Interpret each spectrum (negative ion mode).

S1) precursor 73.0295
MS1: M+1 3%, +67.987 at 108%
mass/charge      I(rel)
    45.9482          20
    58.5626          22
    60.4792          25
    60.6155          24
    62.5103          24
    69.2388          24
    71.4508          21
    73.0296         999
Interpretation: Ion formula probably C3H5O2-. This scan alone may not settle the call. Elutes at 164 s. Energy setting: 77.

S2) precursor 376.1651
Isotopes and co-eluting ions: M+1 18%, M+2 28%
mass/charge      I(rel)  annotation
   116.0720         804 C5H10NO2-
   223.1086         467 C11H15N2O3-
   296.1985         226 C15H26N3O3- (loss of CHClO2)
   326.6894         199
   340.1882         999 C16H26N3O5- (loss of HCl)
Interpretation: Ion formula probably C16H27ClN3O5-. (p = 0.67). Elutes at 167 s. Energy setting: 77.
Ranked candidates for C16H27N3O5 [M+Cl]-: CCC(C)C(NC(=O)C1CCC(=O)N1)C(=O)NC(C(=O)O)C(C)C (in silico), p=0.10 | CC(C)CC(NC(=O)C1CCC(=O)N1)C(=O)NC(C(=O)O)C(C)C (in silico), p=0.03 | other, p=0.87

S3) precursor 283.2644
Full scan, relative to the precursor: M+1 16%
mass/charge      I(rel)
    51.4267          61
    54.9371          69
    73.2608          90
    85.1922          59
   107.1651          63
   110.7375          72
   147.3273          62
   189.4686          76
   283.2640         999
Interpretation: Ion formula probably C18H35O2-. This scan alone may not settle the call. Elutes at 165 s. Energy setting: 77.

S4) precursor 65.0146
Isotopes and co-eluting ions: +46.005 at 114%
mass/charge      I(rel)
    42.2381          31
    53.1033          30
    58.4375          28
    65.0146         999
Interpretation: The ion is C3HN2-. May be an in-source fragment. Elutes at 164 s. Energy setting: 77.

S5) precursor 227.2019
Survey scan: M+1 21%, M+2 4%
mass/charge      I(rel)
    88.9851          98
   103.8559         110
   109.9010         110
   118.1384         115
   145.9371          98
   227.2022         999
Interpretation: Ion formula probably C14H27O2-. Elutes at 163 s. Energy setting: 77.

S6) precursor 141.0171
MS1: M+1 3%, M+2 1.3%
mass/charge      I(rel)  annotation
    45.6177          12
    48.6939          12
    59.0139         999 C2H3O2- (loss of C2H3NaO2)
    60.8196          12
    64.4799          13
    70.3842          12
    75.5007          12
   101.1548          12
   115.9163          12
Interpretation: Ion formula probably C4H6NaO4-. This ion alone may not settle the call. (p = 0.76). Elutes at 162 s. Energy setting: 77.

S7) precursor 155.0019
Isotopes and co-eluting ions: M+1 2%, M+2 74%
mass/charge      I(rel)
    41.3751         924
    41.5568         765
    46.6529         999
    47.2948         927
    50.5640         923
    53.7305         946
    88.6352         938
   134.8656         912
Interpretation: Ion formula probably C3H7O5S-. This scan alone may not settle the call. Much of the strong signal is not assigned to this ion. Elutes at 166 s. Energy setting: 77.

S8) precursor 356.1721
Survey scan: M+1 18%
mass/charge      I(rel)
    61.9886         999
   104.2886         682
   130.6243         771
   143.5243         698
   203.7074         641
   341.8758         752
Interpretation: Ion formula probably C17H26NO7-. This scan alone may not settle the call. Much of the strong signal is not assigned to this ion. Elutes at 165 s. Energy setting: 77.

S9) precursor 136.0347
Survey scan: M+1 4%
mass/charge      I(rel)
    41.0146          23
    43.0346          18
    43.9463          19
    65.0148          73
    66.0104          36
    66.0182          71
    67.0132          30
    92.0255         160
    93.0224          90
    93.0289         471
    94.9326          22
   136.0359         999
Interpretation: The ion is C5H3N4O-. The selected precursor is its M+1 isotope peak. Elutes at 167 s. Energy setting: 77.

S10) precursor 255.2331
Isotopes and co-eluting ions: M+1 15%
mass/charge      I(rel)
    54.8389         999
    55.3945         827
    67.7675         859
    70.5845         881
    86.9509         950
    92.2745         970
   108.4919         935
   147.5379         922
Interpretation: The ion is C16H31O2-. This scan alone may not settle the call. Much of the strong signal is not assigned to this ion. Elutes at 167 s. Energy setting: 77.

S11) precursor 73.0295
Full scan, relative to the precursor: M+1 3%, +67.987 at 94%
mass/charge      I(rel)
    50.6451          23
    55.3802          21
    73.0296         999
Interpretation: Ion formula probably C3H5O2-. This scan alone may not settle the call. Elutes at 167 s. Energy setting: 77.

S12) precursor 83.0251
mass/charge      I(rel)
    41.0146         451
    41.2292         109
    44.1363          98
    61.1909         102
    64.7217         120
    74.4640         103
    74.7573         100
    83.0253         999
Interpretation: The ion is C3H3N2O-. This scan alone may not settle the call. Elutes at 164 s. Energy setting: 77.

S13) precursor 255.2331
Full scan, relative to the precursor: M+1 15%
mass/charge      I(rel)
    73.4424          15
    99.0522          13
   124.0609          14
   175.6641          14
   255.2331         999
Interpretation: The ion is C16H31O2-. This scan alone may not settle the call. Elutes at 167 s. Energy setting: 77.

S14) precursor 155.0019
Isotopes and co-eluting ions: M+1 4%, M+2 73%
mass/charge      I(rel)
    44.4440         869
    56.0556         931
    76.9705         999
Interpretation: Ion formula probably C3H7O5S-. This scan alone may not settle the call. Elutes at 162 s. Energy setting: 77.

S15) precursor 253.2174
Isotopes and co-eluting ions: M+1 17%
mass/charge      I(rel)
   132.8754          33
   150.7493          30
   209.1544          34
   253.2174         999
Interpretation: The ion is C16H29O2-. This scan alone may not settle the call. Elutes at 166 s. Energy setting: 77.

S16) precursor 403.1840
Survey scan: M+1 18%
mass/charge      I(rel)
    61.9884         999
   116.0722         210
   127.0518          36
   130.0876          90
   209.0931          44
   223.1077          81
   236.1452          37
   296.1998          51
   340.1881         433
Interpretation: Ranked ion formulas (unconfirmed): C16H27N4O8-, score 0.61. If C16H27N4O8-: fragment formulas: 209.0931 C10H13N2O3-, 130.0876 C6H12NO2-, 116.0722 C5H10NO2-. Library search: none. Elutes at 164 s. Energy setting: 77.

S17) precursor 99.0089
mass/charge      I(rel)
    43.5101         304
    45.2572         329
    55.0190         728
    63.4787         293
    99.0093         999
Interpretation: The ion is C4H3O3-. This scan alone may not settle the call. Elutes at 162 s. Energy setting: 77.

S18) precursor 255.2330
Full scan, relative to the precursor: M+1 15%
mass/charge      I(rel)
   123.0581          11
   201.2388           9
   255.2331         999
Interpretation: The ion is C16H31O2-. This scan alone may not settle the call. Elutes at 164 s. Energy setting: 77.

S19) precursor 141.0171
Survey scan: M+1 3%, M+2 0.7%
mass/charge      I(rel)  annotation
    41.3441          11
    55.2222          12
    59.0139         999 C2H3O2- (loss of C2H3NaO2)
    70.9546          11
Interpretation: Ion formula probably C4H6NaO4-. This ion alone may not settle the call. (p = 0.83). Elutes at 165 s. Energy setting: 77.

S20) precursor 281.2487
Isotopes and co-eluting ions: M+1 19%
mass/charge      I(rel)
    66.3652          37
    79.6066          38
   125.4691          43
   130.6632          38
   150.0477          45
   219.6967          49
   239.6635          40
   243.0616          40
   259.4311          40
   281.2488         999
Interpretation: The ion is C18H33O2-. This scan alone may not settle the call. Elutes at 165 s. Energy setting: 77.

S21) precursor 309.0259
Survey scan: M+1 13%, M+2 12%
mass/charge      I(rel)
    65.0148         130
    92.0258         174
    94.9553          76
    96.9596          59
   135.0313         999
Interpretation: No confident formula. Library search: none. Elutes at 166 s. Energy setting: 77.

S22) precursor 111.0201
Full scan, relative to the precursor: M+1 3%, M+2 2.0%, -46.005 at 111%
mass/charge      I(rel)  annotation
    41.9986         999 CNO- (loss of C3H3NO)
    61.1770          59
    73.5950          55
    90.5485          61
   111.0202         559 precursor
Interpretation: The ion is C4H3N2O2-. This scan alone may not settle the call. (p = 0.98). Elutes at 161 s. Energy setting: 77.

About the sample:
Organism: Escherichia coli
Mass spectrometer: Thermo Orbitrap Exploris 240
Strain: clinical isolate
Material: bacterial cell pellet
Treatment: untreated growth control
Time: 0 h
Project: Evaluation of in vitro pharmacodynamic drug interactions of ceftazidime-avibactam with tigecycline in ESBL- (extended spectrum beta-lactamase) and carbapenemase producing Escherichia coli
